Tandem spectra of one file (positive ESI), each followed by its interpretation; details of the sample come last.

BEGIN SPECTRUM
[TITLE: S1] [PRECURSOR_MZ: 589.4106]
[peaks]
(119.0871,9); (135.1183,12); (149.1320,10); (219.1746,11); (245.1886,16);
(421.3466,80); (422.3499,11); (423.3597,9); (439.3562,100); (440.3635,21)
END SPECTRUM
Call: Ion C35H57O7+, likely [M+H]+ of C35H56O7; structure open. Retention 5.7 min.
Peak formulas, by exact mass: m/z 149.1320 C11H17+ | m/z 219.1746 C15H23O+ | m/z 245.1886 C17H25O+ | m/z 421.3466 C30H45O+ | m/z 423.3597 C30H47O+ | m/z 439.3562 C30H47O2+ | m/z 440.3635 C30H48O2+•

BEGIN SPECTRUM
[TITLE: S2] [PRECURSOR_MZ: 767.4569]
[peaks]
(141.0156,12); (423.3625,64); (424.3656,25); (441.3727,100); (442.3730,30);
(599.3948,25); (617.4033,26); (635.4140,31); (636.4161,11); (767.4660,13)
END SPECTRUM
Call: Tentatively Soyasaponin IV, CC1(C)CC(O)C2(C)CCC3(C)C(=CCC4C5(C)CCC(OC6OC(C(=O)O)C(O)C(O)C6OC6OCC(O)C(O)C6O)C(C)(CO)C5CCC43C)C2C1 or a related isomer (C41H66O13, [M+H]+). Retention 5.7 min.
Candidates for C41H66O13 [M+H]+, with the chance of each: Soyasaponin IV, CC1(C)CC(O)C2(C)CCC3(C)C(=CCC4C5(C)CCC(OC6OC(C(=O)O)C(O)C(O)C6OC6OCC(O)C(O)C6O)C(C)(CO)C5CCC43C)C2C1, p=0.17 | something else, p=0.83
Peak formulas, by exact mass: m/z 423.3625 C30H47O+ | m/z 441.3727 C30H49O2+ | m/z 599.3948 C36H55O7+ | m/z 617.4033 C36H57O8+ | m/z 635.4140 C36H59O9+

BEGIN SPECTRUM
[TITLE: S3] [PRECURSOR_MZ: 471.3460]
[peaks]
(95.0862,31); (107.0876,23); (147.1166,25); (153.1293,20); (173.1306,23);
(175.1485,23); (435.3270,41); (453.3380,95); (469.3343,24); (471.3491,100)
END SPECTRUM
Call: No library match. No formula scored well. Low-mass fragments fit 147.1166 C11H15+. Retention 5.6 min.

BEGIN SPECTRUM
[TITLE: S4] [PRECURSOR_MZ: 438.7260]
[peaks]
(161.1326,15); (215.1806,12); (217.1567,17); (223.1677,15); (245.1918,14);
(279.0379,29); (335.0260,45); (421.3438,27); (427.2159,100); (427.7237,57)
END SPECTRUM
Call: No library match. No formula scored well. Low-mass fragments fit 161.1326 C12H17+. Retention 5.7 min.

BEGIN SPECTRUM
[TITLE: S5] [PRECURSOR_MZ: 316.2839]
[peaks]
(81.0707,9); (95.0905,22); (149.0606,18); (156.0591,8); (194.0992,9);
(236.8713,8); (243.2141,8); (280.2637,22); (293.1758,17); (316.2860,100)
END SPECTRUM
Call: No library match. No formula scored well. Neutral losses: 2 H2O to 280.2637. Retention 5.9 min.

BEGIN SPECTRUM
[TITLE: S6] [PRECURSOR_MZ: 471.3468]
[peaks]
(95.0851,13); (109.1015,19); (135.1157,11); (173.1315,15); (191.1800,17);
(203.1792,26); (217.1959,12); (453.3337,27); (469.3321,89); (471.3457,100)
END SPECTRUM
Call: Composition C30H47O4+; not identified further. Retention 6.0 min.

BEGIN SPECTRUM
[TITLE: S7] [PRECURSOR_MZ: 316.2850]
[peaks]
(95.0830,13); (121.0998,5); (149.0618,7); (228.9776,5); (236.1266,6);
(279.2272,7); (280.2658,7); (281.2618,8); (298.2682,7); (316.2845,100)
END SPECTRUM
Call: Best ion formula, uncertain: C18H38NO3+. A better scan would help confirm this. Retention 5.9 min.

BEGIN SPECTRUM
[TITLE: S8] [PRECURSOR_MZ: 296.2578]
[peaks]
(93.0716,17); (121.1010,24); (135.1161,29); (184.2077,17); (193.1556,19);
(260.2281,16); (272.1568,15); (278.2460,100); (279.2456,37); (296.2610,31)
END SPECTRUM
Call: Composition C18H34NO2+; not identified further. Retention 6.0 min.

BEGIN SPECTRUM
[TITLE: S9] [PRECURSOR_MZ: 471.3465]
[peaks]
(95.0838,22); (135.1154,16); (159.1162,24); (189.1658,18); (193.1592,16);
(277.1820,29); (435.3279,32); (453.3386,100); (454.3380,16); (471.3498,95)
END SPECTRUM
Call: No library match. No formula scored well. Low-mass fragments fit 159.1162 C12H15+. Retention 5.7 min.

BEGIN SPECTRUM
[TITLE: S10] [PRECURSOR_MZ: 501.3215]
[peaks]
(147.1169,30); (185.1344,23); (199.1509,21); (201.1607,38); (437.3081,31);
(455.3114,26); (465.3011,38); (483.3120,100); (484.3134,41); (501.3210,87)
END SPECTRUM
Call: Best ion formula, uncertain: C30H45O6+. Retention 5.8 min.

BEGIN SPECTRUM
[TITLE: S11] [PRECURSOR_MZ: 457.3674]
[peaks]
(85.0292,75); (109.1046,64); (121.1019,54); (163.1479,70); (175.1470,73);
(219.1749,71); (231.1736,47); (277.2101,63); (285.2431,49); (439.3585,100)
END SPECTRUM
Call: Composition C30H49O3+; not identified further. Retention 5.7 min.

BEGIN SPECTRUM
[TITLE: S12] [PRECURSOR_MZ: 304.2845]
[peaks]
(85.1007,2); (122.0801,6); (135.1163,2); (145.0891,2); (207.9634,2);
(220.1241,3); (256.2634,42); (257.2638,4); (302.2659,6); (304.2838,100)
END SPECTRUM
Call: Ion C17H38NO3+, likely [M+H]+ of C17H37NO3; structure open. Retention 5.9 min.
Peak formulas, by exact mass: m/z 85.1007 C6H13+ | m/z 122.0801 C4H12NO3+ | m/z 135.1163 C10H15+ | m/z 256.2634 C16H34NO+ (loss of CH4O2) | m/z 304.2838 C17H38NO3+ (precursor)

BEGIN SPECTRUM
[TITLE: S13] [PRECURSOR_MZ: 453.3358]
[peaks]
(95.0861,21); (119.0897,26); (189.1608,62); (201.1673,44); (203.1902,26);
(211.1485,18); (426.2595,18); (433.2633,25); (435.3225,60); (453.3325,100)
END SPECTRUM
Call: Composition C30H45O3+; not identified further. Much of the strong signal is not assigned to this ion. Retention 5.7 min.

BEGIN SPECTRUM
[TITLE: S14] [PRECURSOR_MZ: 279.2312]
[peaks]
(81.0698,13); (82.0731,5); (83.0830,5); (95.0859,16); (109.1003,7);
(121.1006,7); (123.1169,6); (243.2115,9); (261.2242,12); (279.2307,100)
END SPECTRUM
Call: Composition C18H31O2+; not identified further. A better scan would help confirm this. Retention 5.8 min.

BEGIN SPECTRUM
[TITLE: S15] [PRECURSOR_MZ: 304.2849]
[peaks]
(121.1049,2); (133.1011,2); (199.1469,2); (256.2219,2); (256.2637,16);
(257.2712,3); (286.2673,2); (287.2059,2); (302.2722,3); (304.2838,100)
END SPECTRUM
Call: Best ion formula, uncertain: C17H38NO3+. Retention 5.9 min.
Peak formulas, by exact mass: m/z 133.1011 C10H13+ | m/z 256.2637 C16H34NO+ (loss of CH4O2) | m/z 304.2838 C17H38NO3+ (precursor)

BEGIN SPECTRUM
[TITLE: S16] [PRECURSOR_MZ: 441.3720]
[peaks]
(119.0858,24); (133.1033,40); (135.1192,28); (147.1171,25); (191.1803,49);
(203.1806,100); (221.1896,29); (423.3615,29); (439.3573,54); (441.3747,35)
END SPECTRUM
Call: Composition C30H49O2+; not identified further. Retention 5.9 min.

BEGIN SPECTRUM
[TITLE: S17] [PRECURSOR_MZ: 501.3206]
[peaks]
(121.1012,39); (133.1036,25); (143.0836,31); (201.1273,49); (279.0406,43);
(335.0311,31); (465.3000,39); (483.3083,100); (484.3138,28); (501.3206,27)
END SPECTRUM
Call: Composition C30H45O6+; not identified further. Retention 5.9 min.

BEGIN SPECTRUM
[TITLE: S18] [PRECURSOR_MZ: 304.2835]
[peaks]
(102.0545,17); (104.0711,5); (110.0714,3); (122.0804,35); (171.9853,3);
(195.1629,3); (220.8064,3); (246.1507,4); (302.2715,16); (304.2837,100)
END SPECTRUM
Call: Best ion formula, uncertain: C17H38NO3+. Retention 5.8 min.
Peak formulas, by exact mass: m/z 102.0545 C4H8NO2+ | m/z 104.0711 C4H10NO2+ | m/z 122.0804 C4H12NO3+ | m/z 304.2837 C17H38NO3+ (precursor)

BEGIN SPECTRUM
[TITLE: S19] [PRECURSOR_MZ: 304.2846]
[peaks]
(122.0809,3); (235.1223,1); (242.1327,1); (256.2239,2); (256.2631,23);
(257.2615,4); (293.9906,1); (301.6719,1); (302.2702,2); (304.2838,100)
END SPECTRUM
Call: Best ion formula, uncertain: C17H38NO3+. A better scan would help confirm this. Retention 5.9 min.
Peak formulas, by exact mass: m/z 122.0809 C4H12NO3+ | m/z 256.2631 C16H34NO+ (loss of CH4O2) | m/z 304.2838 C17H38NO3+ (precursor)

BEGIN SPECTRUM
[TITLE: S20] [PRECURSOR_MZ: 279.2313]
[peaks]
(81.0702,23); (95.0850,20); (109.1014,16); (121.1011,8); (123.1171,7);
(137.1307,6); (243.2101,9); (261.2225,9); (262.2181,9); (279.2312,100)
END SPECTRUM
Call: Composition C18H31O2+; not identified further. A better scan would help confirm this. Retention 5.8 min.
Peak formulas, by exact mass: m/z 81.0702 C6H9+ | m/z 95.0850 C7H11+ | m/z 109.1014 C8H13+ | m/z 121.1011 C9H13+ | m/z 123.1171 C9H15+ | m/z 243.2101 C18H27+ (loss of 2 H2O) | m/z 279.2312 C18H31O2+ (precursor)

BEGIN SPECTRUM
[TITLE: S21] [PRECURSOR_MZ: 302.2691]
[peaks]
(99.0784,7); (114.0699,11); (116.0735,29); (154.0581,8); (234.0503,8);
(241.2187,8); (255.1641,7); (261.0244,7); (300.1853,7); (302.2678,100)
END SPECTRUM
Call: Composition C17H36NO3+; not identified further. A better scan would help confirm this. Retention 6.0 min.

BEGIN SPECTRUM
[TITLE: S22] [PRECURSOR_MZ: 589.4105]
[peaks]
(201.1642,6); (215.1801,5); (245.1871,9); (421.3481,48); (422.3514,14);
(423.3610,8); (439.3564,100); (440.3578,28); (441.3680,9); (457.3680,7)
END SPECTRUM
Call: Ion C35H57O7+, likely [M+H]+ of C35H56O7; structure open. Retention 5.7 min.
Peak formulas, by exact mass: m/z 201.1642 C15H21+ | m/z 423.3610 C30H47O+ | m/z 439.3564 C30H47O2+ | m/z 457.3680 C30H49O3+

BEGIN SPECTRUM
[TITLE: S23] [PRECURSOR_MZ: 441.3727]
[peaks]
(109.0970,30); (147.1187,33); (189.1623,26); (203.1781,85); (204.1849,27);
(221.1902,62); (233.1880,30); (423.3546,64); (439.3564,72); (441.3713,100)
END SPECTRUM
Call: Composition C30H49O2+; not identified further. Retention 5.9 min.

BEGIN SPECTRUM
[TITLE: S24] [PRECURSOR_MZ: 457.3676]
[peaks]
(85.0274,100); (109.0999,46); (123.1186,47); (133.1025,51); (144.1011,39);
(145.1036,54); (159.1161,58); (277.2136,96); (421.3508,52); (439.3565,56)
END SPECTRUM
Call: Composition C30H49O3+; not identified further. Retention 5.6 min.

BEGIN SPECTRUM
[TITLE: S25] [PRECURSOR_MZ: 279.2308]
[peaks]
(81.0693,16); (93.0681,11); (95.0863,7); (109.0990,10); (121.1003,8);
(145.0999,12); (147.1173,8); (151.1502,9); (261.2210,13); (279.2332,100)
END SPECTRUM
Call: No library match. No formula scored well. Neutral losses: H2O to 261.2210. Low-mass fragments fit 121.1003 C9H13+, 81.0693 C6H9+. Retention 5.8 min.

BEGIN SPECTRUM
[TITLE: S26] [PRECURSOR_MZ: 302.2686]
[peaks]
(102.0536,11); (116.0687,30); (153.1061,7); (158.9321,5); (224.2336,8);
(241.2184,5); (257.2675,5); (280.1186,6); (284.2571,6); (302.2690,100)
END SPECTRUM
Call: Best ion formula, uncertain: C17H36NO3+. Retention 6.0 min.

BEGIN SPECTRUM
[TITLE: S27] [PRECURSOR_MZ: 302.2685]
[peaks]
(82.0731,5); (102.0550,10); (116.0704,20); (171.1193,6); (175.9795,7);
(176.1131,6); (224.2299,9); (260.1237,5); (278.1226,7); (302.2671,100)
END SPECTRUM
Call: Composition C17H36NO3+; not identified further. Retention 6.0 min.

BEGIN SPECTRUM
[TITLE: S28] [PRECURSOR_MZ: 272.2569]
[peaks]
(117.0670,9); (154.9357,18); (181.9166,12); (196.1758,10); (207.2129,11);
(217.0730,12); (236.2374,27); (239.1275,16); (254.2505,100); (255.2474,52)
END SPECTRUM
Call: Composition C16H34NO2+; not identified further. A better scan would help confirm this. Much of the strong signal is not assigned to this ion. Retention 5.8 min.

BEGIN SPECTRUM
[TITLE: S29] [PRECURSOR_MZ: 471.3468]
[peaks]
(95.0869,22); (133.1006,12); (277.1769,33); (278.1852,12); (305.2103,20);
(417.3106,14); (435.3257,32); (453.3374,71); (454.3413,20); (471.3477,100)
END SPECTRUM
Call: Composition C30H47O4+; not identified further. Retention 5.6 min.

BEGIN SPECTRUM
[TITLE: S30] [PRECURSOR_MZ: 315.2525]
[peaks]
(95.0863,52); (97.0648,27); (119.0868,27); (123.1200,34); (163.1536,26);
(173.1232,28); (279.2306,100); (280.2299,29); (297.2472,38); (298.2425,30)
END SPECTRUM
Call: Composition C18H35O4+; not identified further. Much of the strong signal is not assigned to this ion. Retention 5.8 min.

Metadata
Organism or sample type: Mus musculus
Instrument: Bruker impact HD (Q-TOF)
Time: embryonic day 17.5
Material: feces
Project: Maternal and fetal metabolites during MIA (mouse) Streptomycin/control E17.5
Tags: microbiome, fetomaternal, pregnancy, antibiotics
Repository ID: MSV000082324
